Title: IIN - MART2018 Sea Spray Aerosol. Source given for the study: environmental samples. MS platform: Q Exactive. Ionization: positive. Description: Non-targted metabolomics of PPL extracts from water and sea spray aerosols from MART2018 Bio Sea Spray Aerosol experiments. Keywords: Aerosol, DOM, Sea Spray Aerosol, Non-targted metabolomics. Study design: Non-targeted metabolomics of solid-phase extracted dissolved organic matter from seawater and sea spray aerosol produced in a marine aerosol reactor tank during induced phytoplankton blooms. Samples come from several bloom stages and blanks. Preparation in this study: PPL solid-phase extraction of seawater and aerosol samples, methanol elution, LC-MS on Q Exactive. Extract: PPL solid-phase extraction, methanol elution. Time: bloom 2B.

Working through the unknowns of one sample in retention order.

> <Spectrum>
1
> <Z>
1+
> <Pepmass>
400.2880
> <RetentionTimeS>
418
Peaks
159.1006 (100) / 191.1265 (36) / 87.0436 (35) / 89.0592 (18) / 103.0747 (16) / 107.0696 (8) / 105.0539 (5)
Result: Tentative composition C18H42NO8+. The call may need more than this one scan. (p = 0.62).
Peaks: 191.1265 C9H19O4+ | 159.1006 C8H15O3+ | 107.0696 C4H11O3+ | 105.0539 C4H9O3+ | 103.0747 C5H11O2+ | 89.0592 C4H9O2+ | 87.0436 C4H7O2+

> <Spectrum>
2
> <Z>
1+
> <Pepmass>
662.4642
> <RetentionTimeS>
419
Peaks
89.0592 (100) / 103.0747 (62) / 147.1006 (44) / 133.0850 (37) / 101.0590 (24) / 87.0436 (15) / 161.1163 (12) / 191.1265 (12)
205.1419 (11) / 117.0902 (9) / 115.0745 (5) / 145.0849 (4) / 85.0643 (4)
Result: Ion C31H68NO13+, likely [M+NH4]+ of C31H64O13; structure open. Class: Organooxygen compounds. (p = 0.82).
Peaks: 205.1419 C10H21O4+ | 191.1265 C9H19O4+ | 161.1163 C8H17O3+ | 147.1006 C7H15O3+ | 145.0849 C7H13O3+ | 133.0850 C6H13O3+ | 117.0902 C6H13O2+ | 115.0745 C6H11O2+ | 103.0747 C5H11O2+ | 101.0590 C5H9O2+ | 89.0592 C4H9O2+ | 87.0436 C4H7O2+ | 85.0643 C5H9O+

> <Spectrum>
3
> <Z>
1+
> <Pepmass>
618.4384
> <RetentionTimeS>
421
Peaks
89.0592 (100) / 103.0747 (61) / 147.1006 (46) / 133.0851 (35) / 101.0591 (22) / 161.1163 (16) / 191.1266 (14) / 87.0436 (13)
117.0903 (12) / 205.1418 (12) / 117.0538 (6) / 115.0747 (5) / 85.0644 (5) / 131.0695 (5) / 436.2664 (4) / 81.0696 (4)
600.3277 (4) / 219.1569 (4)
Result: Ion C29H64NO12+, likely [M+NH4]+ of C29H60O12; structure open. Class: Organooxygen compounds. (p = 0.80).
Peaks: 219.1569 C11H23O4+ | 205.1418 C10H21O4+ | 191.1266 C9H19O4+ | 161.1163 C8H17O3+ | 147.1006 C7H15O3+ | 133.0851 C6H13O3+ | 131.0695 C6H11O3+ | 117.0903 C6H13O2+ | 117.0538 C5H9O3+ | 115.0747 C6H11O2+ | 103.0747 C5H11O2+ | 101.0591 C5H9O2+ | 89.0592 C4H9O2+ | 87.0436 C4H7O2+ | 85.0644 C5H9O+ | 81.0696 C6H9+

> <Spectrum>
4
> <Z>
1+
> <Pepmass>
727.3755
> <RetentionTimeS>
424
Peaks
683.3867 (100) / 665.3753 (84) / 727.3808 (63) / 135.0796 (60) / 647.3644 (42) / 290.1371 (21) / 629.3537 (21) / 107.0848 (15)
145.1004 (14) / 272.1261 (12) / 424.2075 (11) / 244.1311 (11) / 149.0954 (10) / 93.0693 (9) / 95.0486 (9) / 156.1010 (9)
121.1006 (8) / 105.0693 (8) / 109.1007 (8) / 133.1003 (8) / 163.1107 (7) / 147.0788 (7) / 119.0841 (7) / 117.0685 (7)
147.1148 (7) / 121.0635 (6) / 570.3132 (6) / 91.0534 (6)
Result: Losses from the precursor: CO2 to 683.3867. By mass alone: 163.1107 C11H15O+, 156.1010 C8H14NO2+, 149.0954 C10H13O+, 145.1004 C11H13+, 135.0796 C9H11O+, 133.1003 C10H13+, 121.1006 C9H13+, 121.0635 C8H9O+, 109.1007 C8H13+, 107.0848 C8H11+, 105.0693 C8H9+, 95.0486 C6H7O+, 93.0693 C7H9+, 91.0534 C7H7+. Ranked ion formulas (unconfirmed): C39H55N2O11+ (score 0.24, explains 100%). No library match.

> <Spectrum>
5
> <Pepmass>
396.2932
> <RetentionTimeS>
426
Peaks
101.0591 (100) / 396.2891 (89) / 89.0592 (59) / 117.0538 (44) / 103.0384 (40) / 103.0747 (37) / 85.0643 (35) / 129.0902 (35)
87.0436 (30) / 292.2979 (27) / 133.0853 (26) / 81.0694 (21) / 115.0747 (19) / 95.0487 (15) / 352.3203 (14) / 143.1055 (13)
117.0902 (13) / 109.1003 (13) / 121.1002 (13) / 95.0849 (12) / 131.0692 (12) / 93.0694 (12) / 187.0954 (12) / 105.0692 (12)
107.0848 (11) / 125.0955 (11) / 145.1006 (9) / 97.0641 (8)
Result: Ranked ion formulas (unconfirmed): C19H42NO7+ (score 0.54, explains 91%). Assuming C19H42NO7+: main product ions: 187.0954 C9H15O4+, 145.1006 C11H13+, 143.1055 C8H15O2+, 133.0853 C6H13O3+, 131.0692 C6H11O3+, 129.0902 C7H13O2+, 125.0955 C8H13O+, 121.1002 C9H13+, 117.0902 C6H13O2+, 117.0538 C5H9O3+, 115.0747 C6H11O2+, 109.1003 C8H13+, 107.0848 C8H11+, 105.0692 C8H9+, 103.0747 C5H11O2+, 103.0384 C4H7O3+, 101.0591 C5H9O2+, 97.0641 C6H9O+, 95.0849 C7H11+, 95.0487 C6H7O+, 93.0694 C7H9+, 89.0592 C4H9O2+, 87.0436 C4H7O2+, 85.0643 C5H9O+, 81.0694 C6H9+. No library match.

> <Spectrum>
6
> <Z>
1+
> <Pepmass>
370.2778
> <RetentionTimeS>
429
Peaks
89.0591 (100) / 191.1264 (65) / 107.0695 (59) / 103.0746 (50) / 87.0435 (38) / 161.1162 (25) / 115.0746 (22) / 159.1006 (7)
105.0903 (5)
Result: Ion C17H40NO7+, likely [M+NH4]+ of C17H36O7; structure open. Class: Organooxygen compounds. (p = 0.85).
Peaks: 191.1264 C9H19O4+ | 161.1162 C8H17O3+ | 159.1006 C8H15O3+ | 115.0746 C6H11O2+ | 107.0695 C4H11O3+ | 105.0903 C5H13O2+ | 103.0746 C5H11O2+ | 89.0591 C4H9O2+ | 87.0435 C4H7O2+

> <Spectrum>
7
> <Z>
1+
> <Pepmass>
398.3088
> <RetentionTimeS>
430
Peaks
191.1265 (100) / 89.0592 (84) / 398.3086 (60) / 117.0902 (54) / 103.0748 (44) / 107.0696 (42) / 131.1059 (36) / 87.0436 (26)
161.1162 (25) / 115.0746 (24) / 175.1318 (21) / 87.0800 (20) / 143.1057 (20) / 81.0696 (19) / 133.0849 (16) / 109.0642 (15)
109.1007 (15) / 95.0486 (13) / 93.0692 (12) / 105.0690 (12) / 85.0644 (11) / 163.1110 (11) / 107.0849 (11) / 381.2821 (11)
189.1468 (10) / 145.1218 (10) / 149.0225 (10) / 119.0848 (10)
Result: Losses from the precursor: NH3 to 381.2821. By mass alone: 163.1110 C11H15O+, 161.1162 C8H17O3+, 145.1218 C8H17O2+, 143.1057 C8H15O2+, 133.0849 C6H13O3+, 131.1059 C7H15O2+, 119.0848 C9H11+, 117.0902 C6H13O2+, 115.0746 C6H11O2+, 109.1007 C8H13+, 109.0642 C7H9O+, 107.0849 C8H11+, 107.0696 C4H11O3+, 105.0690 C8H9+, 103.0748 C5H11O2+, 95.0486 C6H7O+, 93.0692 C7H9+, 89.0592 C4H9O2+, 87.0800 C5H11O+, 87.0436 C4H7O2+, 85.0644 C5H9O+, 81.0696 C6H9+. Formula: undetermined. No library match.

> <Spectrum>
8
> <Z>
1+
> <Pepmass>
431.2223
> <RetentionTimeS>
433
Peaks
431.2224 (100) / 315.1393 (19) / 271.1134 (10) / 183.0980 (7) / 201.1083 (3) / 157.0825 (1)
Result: Ion C19H36NaO9+, likely [M+Na]+ of C19H36O9; structure open. (p = 0.84).
Peaks: 431.2224 C19H36NaO9+ (precursor) | 315.1393 C13H24NaO7+ | 271.1134 C11H20NaO6+ | 201.1083 C8H18NaO4+ | 183.0980 C8H16NaO3+ | 157.0825 C6H14NaO3+

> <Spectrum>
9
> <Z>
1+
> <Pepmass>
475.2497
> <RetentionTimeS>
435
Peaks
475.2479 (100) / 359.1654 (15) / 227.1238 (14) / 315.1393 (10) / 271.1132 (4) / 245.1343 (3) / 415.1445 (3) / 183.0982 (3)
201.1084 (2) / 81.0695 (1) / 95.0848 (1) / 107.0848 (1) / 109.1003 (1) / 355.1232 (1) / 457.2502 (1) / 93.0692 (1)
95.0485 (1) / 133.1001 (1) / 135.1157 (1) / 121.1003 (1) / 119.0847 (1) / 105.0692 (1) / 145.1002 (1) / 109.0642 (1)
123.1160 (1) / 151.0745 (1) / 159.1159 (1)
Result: Ion C21H40NaO10+, likely [M+Na]+ of C21H40O10; structure open. Another ion of the same compound would help confirm this. (p = 0.71).
Peaks: 475.2479 C21H40NaO10+ (precursor) | 359.1654 C15H28NaO8+ | 315.1393 C13H24NaO7+ | 271.1132 C11H20NaO6+ | 245.1343 C10H22NaO5+ | 227.1238 C10H20NaO4+ | 201.1084 C8H18NaO4+ | 183.0982 C8H16NaO3+ | 159.1159 C12H15+ | 151.0745 C9H11O2+ | 145.1002 C11H13+ | 135.1157 C10H15+ | 133.1001 C10H13+ | 123.1160 C9H15+ | 121.1003 C9H13+ | 119.0847 C9H11+ | 109.1003 C8H13+ | 109.0642 C7H9O+ | 107.0848 C8H11+ | 105.0692 C8H9+ | 95.0848 C7H11+ | 95.0485 C6H7O+ | 93.0692 C7H9+ | 81.0695 C6H9+

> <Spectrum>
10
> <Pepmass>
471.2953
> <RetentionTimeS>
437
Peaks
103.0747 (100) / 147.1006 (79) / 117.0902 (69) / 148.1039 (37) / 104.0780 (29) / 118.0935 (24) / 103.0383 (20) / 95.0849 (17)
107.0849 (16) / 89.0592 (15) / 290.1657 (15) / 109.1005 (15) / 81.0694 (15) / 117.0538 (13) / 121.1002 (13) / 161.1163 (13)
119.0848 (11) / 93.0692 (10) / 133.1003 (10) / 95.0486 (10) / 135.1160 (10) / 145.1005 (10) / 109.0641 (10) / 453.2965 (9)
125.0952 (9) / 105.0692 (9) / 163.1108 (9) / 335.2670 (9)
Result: Ion C21H44NO10+, likely [M+NH4]+ of C21H40O10; structure open. What was isolated is the M+1 isotope of that ion. (p = 0.82)

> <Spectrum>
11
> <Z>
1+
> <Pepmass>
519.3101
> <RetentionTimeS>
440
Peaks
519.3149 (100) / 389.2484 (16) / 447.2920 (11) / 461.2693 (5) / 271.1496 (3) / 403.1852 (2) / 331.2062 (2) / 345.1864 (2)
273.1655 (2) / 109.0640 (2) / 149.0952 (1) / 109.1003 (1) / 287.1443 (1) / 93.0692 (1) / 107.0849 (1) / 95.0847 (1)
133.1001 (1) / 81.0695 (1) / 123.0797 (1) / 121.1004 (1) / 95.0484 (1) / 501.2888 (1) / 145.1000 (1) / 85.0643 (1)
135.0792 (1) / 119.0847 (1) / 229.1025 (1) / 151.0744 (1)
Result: By mass alone: 151.0744 C9H11O2+, 149.0952 C10H13O+, 145.1000 C11H13+, 135.0792 C9H11O+, 133.1001 C10H13+, 123.0797 C8H11O+, 121.1004 C9H13+, 119.0847 C9H11+, 109.1003 C8H13+, 109.0640 C7H9O+, 107.0849 C8H11+, 95.0847 C7H11+, 95.0484 C6H7O+, 93.0692 C7H9+, 85.0643 C5H9O+, 81.0695 C6H9+. Formula: undetermined. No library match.

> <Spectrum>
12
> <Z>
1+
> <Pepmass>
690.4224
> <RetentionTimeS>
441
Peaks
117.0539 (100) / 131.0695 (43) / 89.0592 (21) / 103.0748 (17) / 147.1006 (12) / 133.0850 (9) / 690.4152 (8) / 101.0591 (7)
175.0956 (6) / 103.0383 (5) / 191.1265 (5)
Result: Tentative composition C31H64NO15+. The call may need more than this one scan. (p = 0.61).
Candidates for C31H60O15 [M+NH4]+, with the chance of each: 0.11 O=C(O)CCCCCCCC(=O)OCCOCCOCCOCCOCCOCCOCCOCCOCCOCCOCCO (in silico) | 0.89 none of these
Peaks: 690.4152 C31H64NO15+ (precursor) | 191.1265 C9H19O4+ | 175.0956 C8H15O4+ | 147.1006 C7H15O3+ | 133.0850 C6H13O3+ | 131.0695 C6H11O3+ | 117.0539 C5H9O3+ | 103.0748 C5H11O2+ | 103.0383 C4H7O3+ | 101.0591 C5H9O2+ | 89.0592 C4H9O2+

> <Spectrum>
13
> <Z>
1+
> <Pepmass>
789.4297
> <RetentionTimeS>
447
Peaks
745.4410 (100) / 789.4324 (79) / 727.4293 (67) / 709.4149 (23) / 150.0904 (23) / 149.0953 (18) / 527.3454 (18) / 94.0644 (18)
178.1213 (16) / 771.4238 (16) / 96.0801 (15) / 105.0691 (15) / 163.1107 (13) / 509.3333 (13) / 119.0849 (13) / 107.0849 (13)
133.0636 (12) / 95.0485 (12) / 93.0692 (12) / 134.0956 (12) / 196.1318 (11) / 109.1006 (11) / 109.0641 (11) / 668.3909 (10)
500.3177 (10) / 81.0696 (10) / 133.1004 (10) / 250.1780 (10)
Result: Losses from the precursor: CO2 to 745.4410. By mass alone: 163.1107 C11H15O+, 150.0904 C9H12NO+, 149.0953 C10H13O+, 134.0956 C9H12N+, 133.1004 C10H13+, 119.0849 C9H11+, 109.1006 C8H13+, 109.0641 C7H9O+, 107.0849 C8H11+, 105.0691 C8H9+, 96.0801 C6H10N+, 95.0485 C6H7O+, 94.0644 C6H8N+, 93.0692 C7H9+, 81.0696 C6H9+. Formula: undetermined. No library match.

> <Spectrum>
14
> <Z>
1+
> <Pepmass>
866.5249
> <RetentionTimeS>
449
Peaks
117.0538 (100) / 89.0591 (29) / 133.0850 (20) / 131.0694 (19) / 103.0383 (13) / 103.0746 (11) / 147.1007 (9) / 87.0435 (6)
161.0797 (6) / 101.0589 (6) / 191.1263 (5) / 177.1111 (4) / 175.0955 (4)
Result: By mass alone: 161.0797 C7H13O4+, 147.1007 C7H15O3+, 133.0850 C6H13O3+, 131.0694 C6H11O3+, 117.0538 C5H9O3+, 103.0746 C5H11O2+, 103.0383 C4H7O3+, 101.0589 C5H9O2+, 89.0591 C4H9O2+, 87.0435 C4H7O2+. Formula: undetermined. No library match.

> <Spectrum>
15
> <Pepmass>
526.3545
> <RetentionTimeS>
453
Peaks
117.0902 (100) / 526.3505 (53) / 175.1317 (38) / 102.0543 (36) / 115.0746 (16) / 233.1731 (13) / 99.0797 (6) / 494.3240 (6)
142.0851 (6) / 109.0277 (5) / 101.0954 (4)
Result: Ranked ion formulas (unconfirmed): C25H52NO10+ (score 0.59, explains 96%). Assuming C25H52NO10+: peaks explained: 233.1731 C12H25O4+, 175.1317 C9H19O3+, 117.0902 C6H13O2+, 115.0746 C6H11O2+, 109.0277 C6H5O2+, 101.0954 C6H13O+, 99.0797 C6H11O+. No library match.

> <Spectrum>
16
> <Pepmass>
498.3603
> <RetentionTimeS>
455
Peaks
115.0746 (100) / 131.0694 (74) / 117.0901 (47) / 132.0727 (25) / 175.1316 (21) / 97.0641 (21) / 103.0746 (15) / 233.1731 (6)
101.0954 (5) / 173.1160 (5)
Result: Ion C24H52NO9+, likely [M+NH4]+ of C24H48O9; structure open. (p = 0.74).
Peaks: 233.1731 C12H25O4+ | 175.1316 C9H19O3+ | 173.1160 C9H17O3+ | 131.0694 C6H11O3+ | 117.0901 C6H13O2+ | 115.0746 C6H11O2+ | 103.0746 C5H11O2+ | 101.0954 C6H13O+ | 97.0641 C6H9O+

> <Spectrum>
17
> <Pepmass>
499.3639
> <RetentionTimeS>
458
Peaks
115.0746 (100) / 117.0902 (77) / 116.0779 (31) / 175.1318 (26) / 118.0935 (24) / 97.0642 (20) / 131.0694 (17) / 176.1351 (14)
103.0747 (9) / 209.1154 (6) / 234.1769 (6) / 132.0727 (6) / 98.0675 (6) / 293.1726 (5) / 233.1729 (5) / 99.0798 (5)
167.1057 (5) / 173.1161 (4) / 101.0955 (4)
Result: Tentative composition C24H52NO9+. What was isolated is the M+1 isotope of that ion. (p = 0.68)

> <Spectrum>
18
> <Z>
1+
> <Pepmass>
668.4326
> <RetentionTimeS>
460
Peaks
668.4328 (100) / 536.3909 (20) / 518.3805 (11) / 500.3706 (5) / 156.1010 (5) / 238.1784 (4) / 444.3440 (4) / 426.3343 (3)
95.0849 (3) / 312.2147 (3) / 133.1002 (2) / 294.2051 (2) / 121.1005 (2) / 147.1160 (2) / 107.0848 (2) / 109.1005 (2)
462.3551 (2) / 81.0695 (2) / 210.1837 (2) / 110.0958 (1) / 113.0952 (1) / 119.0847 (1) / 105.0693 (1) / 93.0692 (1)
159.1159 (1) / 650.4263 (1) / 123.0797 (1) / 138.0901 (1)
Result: Tentative composition C36H62NO10+. (p = 0.75).
Peaks: 668.4328 C36H62NO10+ (precursor) | 536.3909 C31H54NO6+ | 518.3805 C31H52NO5+ | 500.3706 C31H50NO4+ | 462.3551 C28H48NO4+ | 444.3440 C28H46NO3+ | 426.3343 C28H44NO2+ | 312.2147 C17H30NO4+ | 294.2051 C17H28NO3+ | 238.1784 C14H24NO2+ | 210.1837 C13H24NO+ | 159.1159 C12H15+ | 156.1010 C8H14NO2+ | 147.1160 C11H15+ | 138.0901 C8H12NO+ | 133.1002 C10H13+ | 123.0797 C8H11O+ | 121.1005 C9H13+ | 119.0847 C9H11+ | 113.0952 C7H13O+ | 110.0958 C7H12N+ | 109.1005 C8H13+ | 107.0848 C8H11+ | 105.0693 C8H9+ | 95.0849 C7H11+ | 93.0692 C7H9+ | 81.0695 C6H9+

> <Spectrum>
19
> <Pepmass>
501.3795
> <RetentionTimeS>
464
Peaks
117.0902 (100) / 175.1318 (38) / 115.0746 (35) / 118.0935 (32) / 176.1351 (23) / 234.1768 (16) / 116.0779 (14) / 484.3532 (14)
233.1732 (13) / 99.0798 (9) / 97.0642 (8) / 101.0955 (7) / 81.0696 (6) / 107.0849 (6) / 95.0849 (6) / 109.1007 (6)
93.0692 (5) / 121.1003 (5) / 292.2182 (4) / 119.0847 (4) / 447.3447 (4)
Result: Losses from the precursor: NH3 to 484.3532. By mass alone: 121.1003 C9H13+, 117.0902 C6H13O2+, 115.0746 C6H11O2+, 109.1007 C8H13+, 107.0849 C8H11+, 101.0955 C6H13O+, 99.0798 C6H11O+, 97.0642 C6H9O+, 95.0849 C7H11+, 93.0692 C7H9+, 81.0696 C6H9+. Ranked ion formulas (unconfirmed): C26H53N4O3S+ (score 0.23, explains 68%). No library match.
